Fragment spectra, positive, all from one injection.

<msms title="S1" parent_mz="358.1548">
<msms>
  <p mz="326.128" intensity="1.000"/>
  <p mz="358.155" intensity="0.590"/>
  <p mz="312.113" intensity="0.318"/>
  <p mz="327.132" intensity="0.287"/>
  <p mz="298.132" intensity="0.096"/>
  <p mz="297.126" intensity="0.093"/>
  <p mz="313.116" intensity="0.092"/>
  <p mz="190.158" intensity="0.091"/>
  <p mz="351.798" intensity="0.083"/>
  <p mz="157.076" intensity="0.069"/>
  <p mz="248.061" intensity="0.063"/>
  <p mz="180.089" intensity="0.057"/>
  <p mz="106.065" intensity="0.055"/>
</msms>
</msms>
Neutral losses: CH4O to 326.128, C2H6O to 312.113. Low-mass fragments fit 106.065 C7H8N+. Formula candidates: C22H20N3O2+ (75% of fragment height). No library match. It comes off at 417 s.

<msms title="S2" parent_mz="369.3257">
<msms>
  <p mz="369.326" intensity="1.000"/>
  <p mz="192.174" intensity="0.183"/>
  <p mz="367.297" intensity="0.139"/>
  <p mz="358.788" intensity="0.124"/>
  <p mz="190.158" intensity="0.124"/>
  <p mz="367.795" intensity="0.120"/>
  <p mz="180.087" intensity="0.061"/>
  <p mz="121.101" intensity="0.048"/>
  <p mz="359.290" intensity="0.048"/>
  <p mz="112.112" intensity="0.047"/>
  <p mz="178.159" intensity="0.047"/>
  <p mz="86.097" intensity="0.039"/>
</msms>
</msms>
Ion formula C25H41N2+; adduct and structure open. A better scan would help confirm this. It comes off at 423 s.

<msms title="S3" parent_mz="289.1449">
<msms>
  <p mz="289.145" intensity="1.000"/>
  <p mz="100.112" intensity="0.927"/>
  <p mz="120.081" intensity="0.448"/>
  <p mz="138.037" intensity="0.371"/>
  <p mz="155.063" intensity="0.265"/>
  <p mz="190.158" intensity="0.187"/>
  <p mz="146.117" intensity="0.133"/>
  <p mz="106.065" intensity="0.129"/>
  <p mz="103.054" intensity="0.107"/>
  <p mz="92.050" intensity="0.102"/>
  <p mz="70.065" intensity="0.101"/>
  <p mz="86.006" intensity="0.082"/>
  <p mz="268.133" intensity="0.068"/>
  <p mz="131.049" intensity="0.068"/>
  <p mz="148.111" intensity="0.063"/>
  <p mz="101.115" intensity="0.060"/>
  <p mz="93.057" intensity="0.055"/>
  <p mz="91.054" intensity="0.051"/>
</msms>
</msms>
Low-mass fragments fit 120.081 C8H10N+, 106.065 C7H8N+, 103.054 C8H7+, 100.112 C6H14N+, 92.050 C6H6N+, 91.054 C7H7+, 70.065 C4H8N+. No confident formula. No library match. It comes off at 424 s.

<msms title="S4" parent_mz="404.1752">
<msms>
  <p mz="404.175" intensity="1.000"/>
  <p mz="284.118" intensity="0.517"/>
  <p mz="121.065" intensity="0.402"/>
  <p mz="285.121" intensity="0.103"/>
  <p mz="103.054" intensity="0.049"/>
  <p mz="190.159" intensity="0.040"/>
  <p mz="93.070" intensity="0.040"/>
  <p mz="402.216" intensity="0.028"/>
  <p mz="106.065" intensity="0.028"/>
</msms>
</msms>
Low-mass fragments fit 106.065 C7H8N+, 103.054 C8H7+, 93.070 C7H9+. No confident formula. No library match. It comes off at 425 s.

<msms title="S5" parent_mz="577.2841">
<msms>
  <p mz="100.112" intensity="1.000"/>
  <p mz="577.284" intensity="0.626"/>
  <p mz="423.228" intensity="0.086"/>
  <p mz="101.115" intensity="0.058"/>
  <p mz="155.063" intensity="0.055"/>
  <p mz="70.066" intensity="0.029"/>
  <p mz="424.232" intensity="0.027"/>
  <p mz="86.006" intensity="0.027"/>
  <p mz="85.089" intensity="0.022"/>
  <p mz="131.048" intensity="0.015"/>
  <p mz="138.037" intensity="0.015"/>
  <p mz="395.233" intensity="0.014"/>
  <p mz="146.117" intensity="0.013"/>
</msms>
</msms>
Ion C32H41N4O4S+, likely [M+H]+ of C32H40N4O4S; structure open. Estimated probability 0.76. It comes off at 426 s.
Candidates for C32H40N4O4S [M+H]+, with the chance of each: CC(C)C(C(=O)OC(Cc1ccccc1)C(=O)NC(Cc1ccccc1)C(=O)N1CCCC1c1nccs1)N(C)C (in silico): 0.14; not listed: 0.86
Assigned peaks: m/z 100.112 C6H14N+; m/z 155.063 C7H11N2S+; m/z 577.284 precursor

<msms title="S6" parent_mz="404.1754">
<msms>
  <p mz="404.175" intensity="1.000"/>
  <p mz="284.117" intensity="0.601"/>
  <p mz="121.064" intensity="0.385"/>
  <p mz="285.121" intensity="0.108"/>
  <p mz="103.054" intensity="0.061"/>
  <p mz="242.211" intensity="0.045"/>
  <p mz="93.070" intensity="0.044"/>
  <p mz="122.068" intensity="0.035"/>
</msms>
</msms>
Low-mass fragments fit 103.054 C8H7+, 93.070 C7H9+. No confident formula. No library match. It comes off at 427 s.

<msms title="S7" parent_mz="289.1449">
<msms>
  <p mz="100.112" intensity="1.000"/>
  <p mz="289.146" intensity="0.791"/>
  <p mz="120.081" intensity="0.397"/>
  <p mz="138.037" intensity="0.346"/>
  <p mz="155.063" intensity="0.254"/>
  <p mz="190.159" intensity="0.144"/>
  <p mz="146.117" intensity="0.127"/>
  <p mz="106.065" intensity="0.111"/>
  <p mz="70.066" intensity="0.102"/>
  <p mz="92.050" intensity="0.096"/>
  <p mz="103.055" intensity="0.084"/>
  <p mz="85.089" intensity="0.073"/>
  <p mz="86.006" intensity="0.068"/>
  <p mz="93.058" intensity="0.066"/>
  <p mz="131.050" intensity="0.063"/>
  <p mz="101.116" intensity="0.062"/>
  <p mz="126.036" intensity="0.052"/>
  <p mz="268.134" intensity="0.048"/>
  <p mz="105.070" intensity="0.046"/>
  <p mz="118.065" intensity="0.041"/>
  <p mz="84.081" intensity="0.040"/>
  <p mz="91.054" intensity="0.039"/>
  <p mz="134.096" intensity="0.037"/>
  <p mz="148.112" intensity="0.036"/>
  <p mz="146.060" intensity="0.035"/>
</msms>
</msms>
Low-mass fragments fit 120.081 C8H10N+, 106.065 C7H8N+, 103.055 C8H7+, 100.112 C6H14N+, 92.050 C6H6N+, 70.066 C4H8N+. No confident formula. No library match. It comes off at 427 s.

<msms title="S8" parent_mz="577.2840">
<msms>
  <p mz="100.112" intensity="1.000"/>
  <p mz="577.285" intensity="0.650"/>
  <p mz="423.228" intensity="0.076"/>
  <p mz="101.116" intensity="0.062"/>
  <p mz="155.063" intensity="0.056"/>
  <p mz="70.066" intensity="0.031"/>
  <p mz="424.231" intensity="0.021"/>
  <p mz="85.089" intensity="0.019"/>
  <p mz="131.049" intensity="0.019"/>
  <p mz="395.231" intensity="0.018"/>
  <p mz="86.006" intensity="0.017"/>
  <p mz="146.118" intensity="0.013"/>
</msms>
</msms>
Ion C32H41N4O4S+, likely [M+H]+ of C32H40N4O4S; structure open. Estimated probability 0.76. It comes off at 428 s.
Candidates for C32H40N4O4S [M+H]+, with the chance of each: CC(C)C(C(=O)OC(Cc1ccccc1)C(=O)NC(Cc1ccccc1)C(=O)N1CCCC1c1nccs1)N(C)C (in silico): 0.14; not listed: 0.86
Assigned peaks: m/z 100.112 C6H14N+; m/z 155.063 C7H11N2S+; m/z 577.285 precursor

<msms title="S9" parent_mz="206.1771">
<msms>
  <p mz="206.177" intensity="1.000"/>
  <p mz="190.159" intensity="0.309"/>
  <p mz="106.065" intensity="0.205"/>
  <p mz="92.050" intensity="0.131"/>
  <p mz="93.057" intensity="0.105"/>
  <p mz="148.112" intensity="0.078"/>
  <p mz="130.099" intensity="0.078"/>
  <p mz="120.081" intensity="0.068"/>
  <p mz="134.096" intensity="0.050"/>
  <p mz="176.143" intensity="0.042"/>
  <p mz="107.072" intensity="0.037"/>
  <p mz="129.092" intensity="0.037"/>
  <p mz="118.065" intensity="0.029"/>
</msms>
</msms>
Low-mass fragments fit 148.112 C10H14N+, 134.096 C9H12N+. No confident formula. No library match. It comes off at 429 s.

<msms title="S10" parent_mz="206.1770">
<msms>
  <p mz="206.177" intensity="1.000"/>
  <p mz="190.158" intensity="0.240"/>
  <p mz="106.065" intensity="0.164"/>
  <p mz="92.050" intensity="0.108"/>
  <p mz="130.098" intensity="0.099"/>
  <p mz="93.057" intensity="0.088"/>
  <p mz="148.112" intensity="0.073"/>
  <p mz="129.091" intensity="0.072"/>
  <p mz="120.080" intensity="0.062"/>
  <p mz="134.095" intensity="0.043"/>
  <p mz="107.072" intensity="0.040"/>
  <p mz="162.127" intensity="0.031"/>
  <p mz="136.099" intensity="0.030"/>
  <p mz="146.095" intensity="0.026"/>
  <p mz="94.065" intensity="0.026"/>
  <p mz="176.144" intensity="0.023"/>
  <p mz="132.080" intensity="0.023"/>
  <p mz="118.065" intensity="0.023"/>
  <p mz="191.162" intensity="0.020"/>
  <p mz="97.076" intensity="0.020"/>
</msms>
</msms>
Low-mass fragments fit 148.112 C10H14N+. No confident formula. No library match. It comes off at 433 s.

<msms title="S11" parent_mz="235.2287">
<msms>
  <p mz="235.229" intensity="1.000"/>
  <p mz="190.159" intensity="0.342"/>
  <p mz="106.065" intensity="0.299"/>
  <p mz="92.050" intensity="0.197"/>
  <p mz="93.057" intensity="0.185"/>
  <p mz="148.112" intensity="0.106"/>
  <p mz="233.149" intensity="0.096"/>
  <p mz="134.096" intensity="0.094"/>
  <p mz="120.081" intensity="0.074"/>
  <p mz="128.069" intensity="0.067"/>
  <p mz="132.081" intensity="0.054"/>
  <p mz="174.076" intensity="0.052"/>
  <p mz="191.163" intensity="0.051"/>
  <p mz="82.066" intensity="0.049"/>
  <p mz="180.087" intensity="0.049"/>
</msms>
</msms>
No confident formula. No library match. It comes off at 433 s.

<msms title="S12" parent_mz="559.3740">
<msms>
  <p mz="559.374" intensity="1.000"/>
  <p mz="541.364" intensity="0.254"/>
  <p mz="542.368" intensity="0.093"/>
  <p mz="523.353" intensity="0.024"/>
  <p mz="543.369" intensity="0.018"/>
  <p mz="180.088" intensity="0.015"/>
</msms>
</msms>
Best ion formula, uncertain: C32H51N2O6+. Estimated probability 0.57. It comes off at 438 s.
Candidates for C32H50N2O6 [M+H]+, with the chance of each: CC1CC(C)CC(C)C(O)C(C#N)=CC=CCC(C2CCCC2C(=O)N2CCOCC2)OC(=O)CC(O)C(C)C1: 0.12; CC1(C)CC(C(CC(=O)O)NC(=O)CON=C2C=C3CCC4C(CCC5(C)C4CCC5(C)O)C3(C)CC2)CCO1: 0.04; not listed: 0.84
Assigned peaks: m/z 180.088 C6H14NO5+; m/z 523.353 C32H47N2O4+; m/z 541.364 C32H49N2O5+; m/z 559.374 precursor

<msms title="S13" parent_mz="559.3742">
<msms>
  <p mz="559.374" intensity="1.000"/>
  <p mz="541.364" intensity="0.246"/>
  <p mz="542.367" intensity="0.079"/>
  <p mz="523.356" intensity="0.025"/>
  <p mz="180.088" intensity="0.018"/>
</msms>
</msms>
Best ion formula, uncertain: C32H51N2O6+. Estimated probability 0.57. It comes off at 439 s.
Candidates for C32H50N2O6 [M+H]+, with the chance of each: CC1CC(C)CC(C)C(O)C(C#N)=CC=CCC(C2CCCC2C(=O)N2CCOCC2)OC(=O)CC(O)C(C)C1: 0.12; CC1(C)CC(C(CC(=O)O)NC(=O)CON=C2C=C3CCC4C(CCC5(C)C4CCC5(C)O)C3(C)CC2)CCO1: 0.04; not listed: 0.84
Assigned peaks: m/z 180.088 C6H14NO5+; m/z 523.356 C32H47N2O4+; m/z 541.364 C32H49N2O5+; m/z 559.374 precursor

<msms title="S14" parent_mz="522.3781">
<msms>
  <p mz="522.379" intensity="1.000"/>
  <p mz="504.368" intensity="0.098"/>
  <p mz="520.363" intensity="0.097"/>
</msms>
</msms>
Best ion formula, uncertain: C30H52NO6+. A better scan would help confirm this. Estimated probability 0.86. It comes off at 444 s.
Candidates for C30H48O6 [M+NH4]+, with the chance of each: CC12CCC(C(C)(C)O)(OCC34CCC56CC57CCC(O)C(C)(C)C7CCC6C3(C)C(O)C(O)C14)O2: 0.15; CC1C(O)C2OC3(OC2C(C)(C)O)C1C1(C)CCC24CC25CCC(O)C(C)(C)C5CCC4C1(C)C3O: 0.05; CC1CC2OC3(CC4(C)C5C(O)C(O)C6C(C)(C)C(O)CCC67CC57CCC4(C)C13)OC2C(C)(C)O: 0.03; not listed: 0.77
Assigned peaks: m/z 504.368 C30H50NO5+; m/z 522.379 precursor

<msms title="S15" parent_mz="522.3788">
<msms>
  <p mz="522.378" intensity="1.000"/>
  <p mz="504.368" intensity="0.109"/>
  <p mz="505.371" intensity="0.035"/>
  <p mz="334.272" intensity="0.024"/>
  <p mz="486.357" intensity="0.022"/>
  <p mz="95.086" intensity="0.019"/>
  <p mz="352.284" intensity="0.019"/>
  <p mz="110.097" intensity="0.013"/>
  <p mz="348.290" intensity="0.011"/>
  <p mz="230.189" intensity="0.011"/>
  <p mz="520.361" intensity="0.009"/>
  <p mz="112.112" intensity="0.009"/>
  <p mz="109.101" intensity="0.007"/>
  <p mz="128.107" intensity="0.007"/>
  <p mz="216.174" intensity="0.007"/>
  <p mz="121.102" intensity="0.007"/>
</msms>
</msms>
Ion C30H52NO6+, likely [M+H]+ of C30H51NO6; structure open. Estimated probability 0.88. It comes off at 446 s.
Assigned peaks: m/z 95.086 C7H11+; m/z 109.101 C8H13+; m/z 110.097 C7H12N+; m/z 112.112 C7H14N+; m/z 128.107 C7H14NO+; m/z 216.174 C15H22N+; m/z 230.189 C16H24N+; m/z 334.272 C21H36NO2+; m/z 348.290 C22H38NO2+; m/z 352.284 C21H38NO3+; m/z 486.357 C30H48NO4+; m/z 504.368 C30H50NO5+; m/z 522.378 precursor

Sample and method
Sample origin: Tethya (sponge)
Sample metadata: material: frozen sponge tissue; method: C18 reversed phase, positive ESI, Bruker ImpactII Qq-TOF; extract: dichloromethane-methanol (1:1); setting: Solomon Islands
Title: Mass spec data for marine sponges of disparate phylogeny
